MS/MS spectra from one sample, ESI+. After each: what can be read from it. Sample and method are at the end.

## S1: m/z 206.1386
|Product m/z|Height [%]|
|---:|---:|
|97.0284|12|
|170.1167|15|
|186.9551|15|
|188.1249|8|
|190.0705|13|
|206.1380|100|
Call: Ion C9H20NO4+, likely [M+H]+ of C9H19NO4; structure open. Retention 233 s.

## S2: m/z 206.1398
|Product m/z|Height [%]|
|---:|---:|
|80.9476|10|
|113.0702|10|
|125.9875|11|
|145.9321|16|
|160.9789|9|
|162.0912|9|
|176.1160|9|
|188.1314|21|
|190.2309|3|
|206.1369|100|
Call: Composition C9H20NO4+; not identified further. A better scan would help confirm this. Retention 234 s.

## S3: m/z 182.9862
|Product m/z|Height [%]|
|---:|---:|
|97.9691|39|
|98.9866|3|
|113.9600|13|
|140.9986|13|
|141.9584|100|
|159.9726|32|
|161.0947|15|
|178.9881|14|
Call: Likely inorganic or metal-containing ion. Retention 239 s.

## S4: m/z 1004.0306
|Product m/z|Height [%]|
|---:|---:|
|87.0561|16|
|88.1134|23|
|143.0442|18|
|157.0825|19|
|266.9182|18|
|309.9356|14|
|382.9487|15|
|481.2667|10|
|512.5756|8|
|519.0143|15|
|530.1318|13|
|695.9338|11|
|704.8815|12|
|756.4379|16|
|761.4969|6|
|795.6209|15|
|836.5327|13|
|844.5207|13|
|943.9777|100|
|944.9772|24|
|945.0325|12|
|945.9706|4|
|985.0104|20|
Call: No confident match or formula. Retention 249 s.

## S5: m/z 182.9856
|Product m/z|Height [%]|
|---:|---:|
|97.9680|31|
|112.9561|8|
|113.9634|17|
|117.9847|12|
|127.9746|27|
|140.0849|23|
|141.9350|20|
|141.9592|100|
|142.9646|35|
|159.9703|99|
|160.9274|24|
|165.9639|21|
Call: Likely inorganic or metal-containing ion. Retention 252 s.

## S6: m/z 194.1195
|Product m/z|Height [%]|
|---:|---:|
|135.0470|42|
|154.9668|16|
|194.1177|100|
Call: Ion formula probably C11H16NO2+. A better scan would help confirm this. Retention 253 s.

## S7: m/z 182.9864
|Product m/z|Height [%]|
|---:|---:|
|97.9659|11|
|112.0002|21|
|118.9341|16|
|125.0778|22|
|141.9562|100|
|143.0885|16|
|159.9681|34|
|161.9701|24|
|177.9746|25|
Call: Likely inorganic or metal-containing ion. A better scan would help confirm this. Retention 254 s.

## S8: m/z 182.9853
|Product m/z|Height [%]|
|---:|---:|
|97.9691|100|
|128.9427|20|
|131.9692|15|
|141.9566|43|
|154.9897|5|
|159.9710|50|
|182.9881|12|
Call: Likely iron adduct ion: FeC5H7N2O2+. Retention 287 s.

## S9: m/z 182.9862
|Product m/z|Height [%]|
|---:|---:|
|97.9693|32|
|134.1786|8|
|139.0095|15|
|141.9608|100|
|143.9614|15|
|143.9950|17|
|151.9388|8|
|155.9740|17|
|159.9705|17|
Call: Likely iron adduct ion: FeC5H7N2O2+. Retention 342 s.

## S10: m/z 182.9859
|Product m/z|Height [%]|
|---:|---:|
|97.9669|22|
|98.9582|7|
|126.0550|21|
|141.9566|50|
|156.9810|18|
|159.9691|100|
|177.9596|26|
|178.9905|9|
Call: Likely inorganic or metal-containing ion. Retention 344 s.

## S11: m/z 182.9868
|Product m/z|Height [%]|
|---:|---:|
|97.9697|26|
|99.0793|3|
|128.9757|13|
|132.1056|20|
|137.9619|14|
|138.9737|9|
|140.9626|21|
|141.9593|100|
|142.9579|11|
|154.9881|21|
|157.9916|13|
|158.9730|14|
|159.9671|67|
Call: Likely iron adduct ion: FeC5H7N2O2+. Retention 352 s.

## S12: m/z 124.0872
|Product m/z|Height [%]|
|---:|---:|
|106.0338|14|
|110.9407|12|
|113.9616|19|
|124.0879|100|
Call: Ion formula probably C6H10N3+. Retention 353 s.

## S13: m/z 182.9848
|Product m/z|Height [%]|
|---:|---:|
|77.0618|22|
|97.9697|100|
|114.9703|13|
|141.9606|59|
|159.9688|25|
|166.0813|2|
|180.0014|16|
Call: Likely iron adduct ion: FeC5H7N2O2+. Retention 355 s.

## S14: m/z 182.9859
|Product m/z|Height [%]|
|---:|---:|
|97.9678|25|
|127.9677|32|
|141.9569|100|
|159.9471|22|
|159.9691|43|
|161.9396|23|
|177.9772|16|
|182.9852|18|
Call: Likely iron adduct ion: FeC5H7N2O2+. Retention 359 s.

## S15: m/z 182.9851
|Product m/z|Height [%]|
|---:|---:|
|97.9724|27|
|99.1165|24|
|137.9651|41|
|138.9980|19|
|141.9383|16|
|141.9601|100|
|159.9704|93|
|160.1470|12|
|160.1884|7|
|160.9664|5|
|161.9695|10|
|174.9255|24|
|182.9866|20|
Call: Likely iron adduct ion: FeC5H7N2O2+. Retention 363 s.

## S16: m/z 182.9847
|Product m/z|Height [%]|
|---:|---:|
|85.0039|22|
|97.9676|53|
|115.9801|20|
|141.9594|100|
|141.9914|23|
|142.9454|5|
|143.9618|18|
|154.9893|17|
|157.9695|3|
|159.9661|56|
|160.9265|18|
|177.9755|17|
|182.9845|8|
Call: Likely iron adduct ion: FeC5H7N2O2+. Retention 366 s.

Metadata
MS platform: maXis
Study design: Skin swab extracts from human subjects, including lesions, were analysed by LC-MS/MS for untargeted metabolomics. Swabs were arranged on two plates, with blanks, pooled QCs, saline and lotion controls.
Run type: blank
Project: skin swabs
